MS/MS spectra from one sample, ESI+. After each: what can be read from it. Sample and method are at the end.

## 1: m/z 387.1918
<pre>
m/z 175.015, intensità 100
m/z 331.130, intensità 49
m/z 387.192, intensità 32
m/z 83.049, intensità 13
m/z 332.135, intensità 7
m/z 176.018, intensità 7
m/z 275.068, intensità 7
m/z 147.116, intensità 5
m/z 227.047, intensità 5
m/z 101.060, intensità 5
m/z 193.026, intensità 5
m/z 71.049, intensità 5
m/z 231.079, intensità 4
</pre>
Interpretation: Ion formula probably C21H27N2O5+. RT 599 s.

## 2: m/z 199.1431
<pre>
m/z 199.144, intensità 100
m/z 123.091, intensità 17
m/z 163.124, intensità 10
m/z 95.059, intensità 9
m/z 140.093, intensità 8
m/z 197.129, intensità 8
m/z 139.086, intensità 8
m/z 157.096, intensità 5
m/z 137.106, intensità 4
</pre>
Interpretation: Ion C10H19N2O2+, likely [M+H]+ of C10H18N2O2; structure open. RT 616 s.
Peak assignments: m/z 199.144 C10H19N2O2+ precursor; m/z 163.124 C10H15N2+ (loss of 2 H2O); m/z 157.096 C7H13N2O2+ (loss of C3H6); m/z 139.086 C7H11N2O+ (loss of C3H8O); m/z 137.106 C8H13N2+ (loss of C2H6O2); m/z 123.091 C7H11N2+ (loss of C3H8O2); m/z 95.059 C5H7N2+
Structure candidates for C10H18N2O2 [M+H]+, most likely first: 0.07 Cc1c(C(C)C)n(O)c(C(C)C)[n+]1[O-]; 0.04 CC1CC(=NO)C(C(C)C)CC1=NO; 0.89 something else

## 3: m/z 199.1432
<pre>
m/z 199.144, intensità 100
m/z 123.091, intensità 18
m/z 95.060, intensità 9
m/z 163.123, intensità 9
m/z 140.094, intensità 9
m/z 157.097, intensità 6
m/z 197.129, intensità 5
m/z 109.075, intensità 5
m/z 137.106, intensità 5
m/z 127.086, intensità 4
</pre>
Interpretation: Ion C10H19N2O2+, likely [M+H]+ of C10H18N2O2; structure open. RT 661 s.
Peak assignments: m/z 199.144 C10H19N2O2+ precursor; m/z 163.123 C10H15N2+ (loss of 2 H2O); m/z 157.097 C7H13N2O2+ (loss of C3H6); m/z 127.086 C6H11N2O+ (loss of C4H8O); m/z 123.091 C7H11N2+ (loss of C3H8O2); m/z 109.075 C6H9N2+ (loss of C4H10O2); m/z 95.060 C5H7N2+
Structure candidates for C10H18N2O2 [M+H]+, most likely first: 0.07 Cc1c(C(C)C)n(O)c(C(C)C)[n+]1[O-]; 0.04 CC1CC(=NO)C(C(C)C)CC1=NO; 0.89 something else

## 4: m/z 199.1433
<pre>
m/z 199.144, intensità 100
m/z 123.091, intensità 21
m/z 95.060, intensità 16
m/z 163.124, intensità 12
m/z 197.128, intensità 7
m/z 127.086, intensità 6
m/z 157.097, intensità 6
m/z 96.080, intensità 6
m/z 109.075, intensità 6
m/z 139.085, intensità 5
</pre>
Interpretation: Ion C10H19N2O2+, likely [M+H]+ of C10H18N2O2; structure open. RT 693 s.
Peak assignments: m/z 199.144 C10H19N2O2+ precursor; m/z 163.124 C10H15N2+ (loss of 2 H2O); m/z 157.097 C7H13N2O2+ (loss of C3H6); m/z 139.085 C7H11N2O+ (loss of C3H8O); m/z 127.086 C6H11N2O+ (loss of C4H8O); m/z 123.091 C7H11N2+ (loss of C3H8O2); m/z 109.075 C6H9N2+ (loss of C4H10O2); m/z 96.080 C6H10N+; m/z 95.060 C5H7N2+
Structure candidates for C10H18N2O2 [M+H]+, most likely first: 0.06 Cc1c(C(C)C)n(O)c(C(C)C)[n+]1[O-]; 0.04 CC1CC(=NO)C(C(C)C)CC1=NO; 0.90 something else

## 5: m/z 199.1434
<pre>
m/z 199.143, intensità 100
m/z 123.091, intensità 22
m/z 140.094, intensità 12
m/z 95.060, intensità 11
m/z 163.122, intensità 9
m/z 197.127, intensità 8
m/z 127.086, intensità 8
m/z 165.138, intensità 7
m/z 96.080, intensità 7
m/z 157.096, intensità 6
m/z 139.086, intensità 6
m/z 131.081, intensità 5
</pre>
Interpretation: Ion C10H19N2O2+, likely [M+H]+ of C10H18N2O2; structure open. RT 738 s.
Peak assignments: m/z 199.143 C10H19N2O2+ precursor; m/z 163.122 C10H15N2+ (loss of 2 H2O); m/z 157.096 C7H13N2O2+ (loss of C3H6); m/z 139.086 C7H11N2O+ (loss of C3H8O); m/z 131.081 C5H11N2O2+ (loss of C5H8); m/z 127.086 C6H11N2O+ (loss of C4H8O); m/z 123.091 C7H11N2+ (loss of C3H8O2); m/z 96.080 C6H10N+; m/z 95.060 C5H7N2+
Structure candidates for C10H18N2O2 [M+H]+, most likely first: 0.07 Cc1c(C(C)C)n(O)c(C(C)C)[n+]1[O-]; 0.04 CC1CC(=NO)C(C(C)C)CC1=NO; 0.89 something else

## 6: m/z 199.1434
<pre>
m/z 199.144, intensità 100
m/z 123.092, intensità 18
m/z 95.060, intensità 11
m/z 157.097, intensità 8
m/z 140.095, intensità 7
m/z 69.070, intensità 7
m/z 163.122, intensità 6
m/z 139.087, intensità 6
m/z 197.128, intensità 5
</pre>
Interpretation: Ion C10H19N2O2+, likely [M+H]+ of C10H18N2O2; structure open. RT 798 s.
Peak assignments: m/z 199.144 C10H19N2O2+ precursor; m/z 163.122 C10H15N2+ (loss of 2 H2O); m/z 157.097 C7H13N2O2+ (loss of C3H6); m/z 139.087 C7H11N2O+ (loss of C3H8O); m/z 123.092 C7H11N2+ (loss of C3H8O2); m/z 95.060 C5H7N2+; m/z 69.070 C5H9+
Structure candidates for C10H18N2O2 [M+H]+, most likely first: 0.07 Cc1c(C(C)C)n(O)c(C(C)C)[n+]1[O-]; 0.04 CC1CC(=NO)C(C(C)C)CC1=NO; 0.89 something else

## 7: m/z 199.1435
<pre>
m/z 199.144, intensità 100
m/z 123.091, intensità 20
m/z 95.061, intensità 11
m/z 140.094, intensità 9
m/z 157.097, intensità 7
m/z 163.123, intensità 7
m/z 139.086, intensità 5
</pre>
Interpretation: Ion C10H19N2O2+, likely [M+H]+ of C10H18N2O2; structure open. RT 824 s.
Peak assignments: m/z 199.144 C10H19N2O2+ precursor; m/z 163.123 C10H15N2+ (loss of 2 H2O); m/z 157.097 C7H13N2O2+ (loss of C3H6); m/z 139.086 C7H11N2O+ (loss of C3H8O); m/z 123.091 C7H11N2+ (loss of C3H8O2); m/z 95.061 C5H7N2+

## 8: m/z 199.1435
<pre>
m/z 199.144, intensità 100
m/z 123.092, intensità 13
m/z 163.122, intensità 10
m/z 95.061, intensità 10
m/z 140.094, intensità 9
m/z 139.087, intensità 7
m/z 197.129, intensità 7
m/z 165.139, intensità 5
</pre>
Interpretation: Ion formula probably C10H19N2O2+. RT 1005 s.
Peak assignments: m/z 199.144 C10H19N2O2+ precursor; m/z 163.122 C10H15N2+ (loss of 2 H2O); m/z 139.087 C7H11N2O+ (loss of C3H8O); m/z 123.092 C7H11N2+ (loss of C3H8O2); m/z 95.061 C5H7N2+

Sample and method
Acquired on: impact II
Preparation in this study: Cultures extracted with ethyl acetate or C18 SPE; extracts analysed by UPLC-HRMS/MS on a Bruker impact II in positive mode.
Method: positive mode, impact II
Run type: standard
Title: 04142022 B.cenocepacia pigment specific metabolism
